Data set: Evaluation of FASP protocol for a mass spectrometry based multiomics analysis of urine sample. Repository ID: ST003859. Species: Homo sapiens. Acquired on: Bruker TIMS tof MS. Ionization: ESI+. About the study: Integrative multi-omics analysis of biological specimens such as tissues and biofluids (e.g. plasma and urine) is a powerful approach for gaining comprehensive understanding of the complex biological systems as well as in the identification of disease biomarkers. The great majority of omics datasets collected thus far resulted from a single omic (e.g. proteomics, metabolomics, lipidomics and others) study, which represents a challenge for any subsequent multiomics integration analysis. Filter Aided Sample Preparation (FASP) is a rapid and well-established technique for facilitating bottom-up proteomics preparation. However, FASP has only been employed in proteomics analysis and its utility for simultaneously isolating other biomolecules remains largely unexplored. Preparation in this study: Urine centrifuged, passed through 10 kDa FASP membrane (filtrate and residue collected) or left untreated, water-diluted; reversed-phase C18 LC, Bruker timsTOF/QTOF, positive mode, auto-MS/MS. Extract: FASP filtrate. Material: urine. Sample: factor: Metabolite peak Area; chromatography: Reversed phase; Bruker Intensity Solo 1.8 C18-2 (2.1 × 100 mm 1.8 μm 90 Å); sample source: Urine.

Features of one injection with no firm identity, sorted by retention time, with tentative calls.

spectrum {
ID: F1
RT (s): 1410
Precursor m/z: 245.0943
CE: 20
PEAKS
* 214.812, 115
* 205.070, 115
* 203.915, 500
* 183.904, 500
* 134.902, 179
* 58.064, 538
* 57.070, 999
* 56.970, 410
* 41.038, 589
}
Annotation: Fragments with one fitting formula: 58.064 C3H8N+, 57.070 C4H9+, 41.038 C3H5+.

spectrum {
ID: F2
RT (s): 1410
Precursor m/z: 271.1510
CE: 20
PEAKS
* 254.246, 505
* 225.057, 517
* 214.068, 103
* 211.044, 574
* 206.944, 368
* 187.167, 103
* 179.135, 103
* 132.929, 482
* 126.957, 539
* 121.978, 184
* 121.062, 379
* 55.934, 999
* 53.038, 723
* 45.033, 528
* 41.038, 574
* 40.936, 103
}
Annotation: Fragments with one fitting formula: 45.033 C2H5O+, 41.038 C3H5+.

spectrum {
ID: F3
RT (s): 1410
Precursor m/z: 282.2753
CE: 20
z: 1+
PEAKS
* 280.294, 28
* 247.236, 103
* 237.926, 100
* 217.775, 28
* 211.002, 144
* 191.897, 106
* 191.179, 28
* 189.877, 28
* 183.197, 28
* 182.940, 157
* 157.060, 28
* 115.957, 179
* 69.070, 169 "C5H9+"
* 55.054, 395 "C4H7+"
* 45.033, 999 "C2H5O+"
}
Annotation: Best ion formula, uncertain: C18H36NO+. A better scan would help confirm this.

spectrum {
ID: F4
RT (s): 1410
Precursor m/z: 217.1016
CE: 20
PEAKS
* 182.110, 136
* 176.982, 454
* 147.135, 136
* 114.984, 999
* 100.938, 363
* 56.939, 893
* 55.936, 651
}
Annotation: Reads as inorganic or metal-containing ion. A better scan would help confirm this.

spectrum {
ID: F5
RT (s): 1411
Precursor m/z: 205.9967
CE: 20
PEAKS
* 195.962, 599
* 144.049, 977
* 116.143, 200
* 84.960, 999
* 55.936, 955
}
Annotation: Reads as inorganic or metal-containing ion.

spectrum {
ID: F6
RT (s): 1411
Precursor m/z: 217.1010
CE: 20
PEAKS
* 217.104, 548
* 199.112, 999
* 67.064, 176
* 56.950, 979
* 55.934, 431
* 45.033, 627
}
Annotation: Reads as inorganic or metal-containing ion. A better scan would help confirm this.

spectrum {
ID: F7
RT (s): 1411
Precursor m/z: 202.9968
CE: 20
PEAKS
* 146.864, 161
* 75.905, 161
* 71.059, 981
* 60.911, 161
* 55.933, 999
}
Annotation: Reads as inorganic or metal-containing ion.

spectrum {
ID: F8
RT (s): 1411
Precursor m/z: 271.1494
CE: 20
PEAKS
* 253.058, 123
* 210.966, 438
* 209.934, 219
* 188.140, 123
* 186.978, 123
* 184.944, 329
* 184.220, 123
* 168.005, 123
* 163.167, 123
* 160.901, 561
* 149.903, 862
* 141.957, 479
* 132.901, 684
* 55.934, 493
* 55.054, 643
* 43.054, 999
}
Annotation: Fragments with one fitting formula: 55.054 C4H7+, 43.054 C3H7+.

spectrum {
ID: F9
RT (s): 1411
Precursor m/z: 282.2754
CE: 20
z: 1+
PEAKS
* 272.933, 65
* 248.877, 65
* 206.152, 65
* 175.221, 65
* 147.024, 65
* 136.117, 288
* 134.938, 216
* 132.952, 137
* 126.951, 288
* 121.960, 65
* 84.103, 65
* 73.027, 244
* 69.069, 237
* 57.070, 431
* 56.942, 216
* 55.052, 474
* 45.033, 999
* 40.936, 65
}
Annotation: Best ion formula, uncertain: C18H36NO+. A better scan would help confirm this.

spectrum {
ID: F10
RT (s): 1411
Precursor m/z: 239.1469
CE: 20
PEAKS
* 219.025, 98
* 167.967, 130
* 145.007, 98
* 100.086, 98
* 75.064, 98
* 73.043, 163
* 57.934, 423
* 45.034, 999 "C2H5O+"
}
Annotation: Likely pentaethylene glycol, OCCOCCOCCOCCOCCO (C10H22O6, [M+H]+). A better scan would help confirm this.
Ranked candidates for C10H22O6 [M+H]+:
  0.72 pentaethylene glycol, OCCOCCOCCOCCOCCO
  0.28 other

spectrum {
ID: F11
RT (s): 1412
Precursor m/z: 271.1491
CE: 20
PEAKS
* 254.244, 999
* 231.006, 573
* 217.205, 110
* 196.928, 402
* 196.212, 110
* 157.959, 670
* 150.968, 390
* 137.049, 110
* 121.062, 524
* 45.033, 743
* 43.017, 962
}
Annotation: Fragments with one fitting formula: 45.033 C2H5O+, 43.017 C2H3O+.

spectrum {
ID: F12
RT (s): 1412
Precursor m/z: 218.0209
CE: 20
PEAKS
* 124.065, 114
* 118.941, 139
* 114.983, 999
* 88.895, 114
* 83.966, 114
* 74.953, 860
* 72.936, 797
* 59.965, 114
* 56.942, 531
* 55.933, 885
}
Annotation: Reads as inorganic or metal-containing ion.

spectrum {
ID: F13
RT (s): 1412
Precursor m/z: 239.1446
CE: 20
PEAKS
* 222.776, 32
* 219.788, 32
* 178.994, 130
* 162.830, 32
* 117.933, 112
* 75.949, 32
* 68.057, 32
* 64.095, 32
* 56.941, 97
* 55.934, 148
* 49.065, 32
* 45.033, 999 "C2H5O+"
}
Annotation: Likely pentaethylene glycol, OCCOCCOCCOCCOCCO (C10H22O6, [M+H]+). A better scan would help confirm this.
Ranked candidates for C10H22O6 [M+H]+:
  0.72 pentaethylene glycol, OCCOCCOCCOCCOCCO
  0.28 other

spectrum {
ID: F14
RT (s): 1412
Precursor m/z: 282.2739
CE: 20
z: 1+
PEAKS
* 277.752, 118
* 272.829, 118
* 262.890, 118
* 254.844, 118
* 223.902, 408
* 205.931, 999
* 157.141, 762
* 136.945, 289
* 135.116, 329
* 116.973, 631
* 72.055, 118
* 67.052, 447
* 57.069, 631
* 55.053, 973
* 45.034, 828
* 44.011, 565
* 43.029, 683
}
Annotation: Best ion formula, uncertain: C18H36NO+. A better scan would help confirm this. Some main peaks are unassigned, so the spectrum may be mixed.

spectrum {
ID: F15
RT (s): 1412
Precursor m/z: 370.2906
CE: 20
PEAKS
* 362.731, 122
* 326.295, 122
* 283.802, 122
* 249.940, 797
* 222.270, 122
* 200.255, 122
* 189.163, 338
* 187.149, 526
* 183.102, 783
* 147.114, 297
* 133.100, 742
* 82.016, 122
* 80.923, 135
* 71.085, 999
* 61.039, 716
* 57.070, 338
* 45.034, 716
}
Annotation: Fragments with one fitting formula: 71.085 C5H11+, 57.070 C4H9+, 45.034 C2H5O+.

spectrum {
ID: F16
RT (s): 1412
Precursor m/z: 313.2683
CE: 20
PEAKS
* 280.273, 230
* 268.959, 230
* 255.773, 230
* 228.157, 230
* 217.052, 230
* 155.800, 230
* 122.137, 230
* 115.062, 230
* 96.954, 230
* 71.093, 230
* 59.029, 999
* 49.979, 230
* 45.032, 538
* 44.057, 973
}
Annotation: Best ion formula, uncertain: C19H37O3+. A better scan would help confirm this. Some main peaks are unassigned, so the spectrum may be mixed.

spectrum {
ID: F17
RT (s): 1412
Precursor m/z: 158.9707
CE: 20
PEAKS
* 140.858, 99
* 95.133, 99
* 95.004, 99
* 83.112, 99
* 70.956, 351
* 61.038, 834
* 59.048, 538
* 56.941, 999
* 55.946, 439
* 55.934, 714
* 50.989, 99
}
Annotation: Reads as inorganic or metal-containing ion. A better scan would help confirm this.

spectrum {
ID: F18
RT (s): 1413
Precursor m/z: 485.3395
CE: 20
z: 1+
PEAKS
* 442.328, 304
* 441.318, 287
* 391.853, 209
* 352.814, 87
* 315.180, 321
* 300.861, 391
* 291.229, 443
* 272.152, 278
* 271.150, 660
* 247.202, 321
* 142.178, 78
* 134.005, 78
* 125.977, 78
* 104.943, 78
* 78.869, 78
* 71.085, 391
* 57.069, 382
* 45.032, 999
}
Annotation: Fragments with one fitting formula: 71.085 C5H11+, 57.069 C4H9+, 45.032 C2H5O+. Candidate ion formulas, none certain: C27H49O7+ (score 0.11, explains 63%).

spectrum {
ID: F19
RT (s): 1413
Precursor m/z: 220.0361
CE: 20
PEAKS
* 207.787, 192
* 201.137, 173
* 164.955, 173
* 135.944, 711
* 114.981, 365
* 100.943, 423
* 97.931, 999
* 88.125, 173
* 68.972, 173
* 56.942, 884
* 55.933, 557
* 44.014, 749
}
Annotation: Reads as inorganic or metal-containing ion.

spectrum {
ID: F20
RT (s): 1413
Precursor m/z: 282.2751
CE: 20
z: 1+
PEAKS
* 265.247, 132
* 247.240, 175 "C18H31+ (H2O + NH3 lost)"
* 200.930, 38
* 153.133, 137
* 146.967, 175
* 134.088, 175
* 118.937, 175
* 114.089, 188 "C6H12NO+"
* 108.089, 38
* 101.933, 278
* 89.060, 149
* 89.034, 94
* 86.095, 38
* 73.043, 158
* 72.937, 90
* 61.049, 235
* 57.069, 252 "C4H9+"
* 45.032, 999 "C2H5O+"
}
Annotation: Best ion formula, uncertain: C18H36NO+. A better scan would help confirm this.

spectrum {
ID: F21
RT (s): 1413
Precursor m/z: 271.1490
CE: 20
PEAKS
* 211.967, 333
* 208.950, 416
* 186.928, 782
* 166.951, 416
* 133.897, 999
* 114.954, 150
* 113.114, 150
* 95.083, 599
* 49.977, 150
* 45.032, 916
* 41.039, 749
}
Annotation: Fragments with one fitting formula: 45.032 C2H5O+, 41.039 C3H5+.

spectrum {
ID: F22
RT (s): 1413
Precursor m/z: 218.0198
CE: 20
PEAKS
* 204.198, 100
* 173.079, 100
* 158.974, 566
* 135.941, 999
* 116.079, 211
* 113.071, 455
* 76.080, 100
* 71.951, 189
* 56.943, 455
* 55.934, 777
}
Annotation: Reads as inorganic or metal-containing ion.

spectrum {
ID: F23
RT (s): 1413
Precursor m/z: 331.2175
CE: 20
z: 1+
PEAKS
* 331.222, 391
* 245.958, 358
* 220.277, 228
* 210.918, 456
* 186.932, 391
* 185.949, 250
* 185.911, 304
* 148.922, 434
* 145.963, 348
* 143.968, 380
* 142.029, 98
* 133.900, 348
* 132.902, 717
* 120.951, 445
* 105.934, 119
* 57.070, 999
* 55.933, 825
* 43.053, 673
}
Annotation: Fragments with one fitting formula: 57.070 C4H9+, 43.053 C3H7+.

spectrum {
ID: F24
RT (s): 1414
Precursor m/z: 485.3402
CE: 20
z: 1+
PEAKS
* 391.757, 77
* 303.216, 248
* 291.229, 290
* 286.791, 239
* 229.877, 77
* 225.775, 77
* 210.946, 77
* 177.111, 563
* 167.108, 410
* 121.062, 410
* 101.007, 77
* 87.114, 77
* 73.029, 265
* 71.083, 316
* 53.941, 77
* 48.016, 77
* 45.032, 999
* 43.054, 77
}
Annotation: Fragments with one fitting formula: 73.029 C3H5O2+, 71.083 C5H11+, 45.032 C2H5O+, 43.054 C3H7+. Candidate ion formulas, none certain: C25H50NaO7+ (score 0.33, explains 64%).

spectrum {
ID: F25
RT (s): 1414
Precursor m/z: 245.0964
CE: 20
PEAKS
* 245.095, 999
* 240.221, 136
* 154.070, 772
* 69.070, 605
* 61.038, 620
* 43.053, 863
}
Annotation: Fragments with one fitting formula: 69.070 C5H9+, 43.053 C3H7+. Candidate ion formulas, none certain: C6H17N2O8+ (score 0.13, explains 90%).
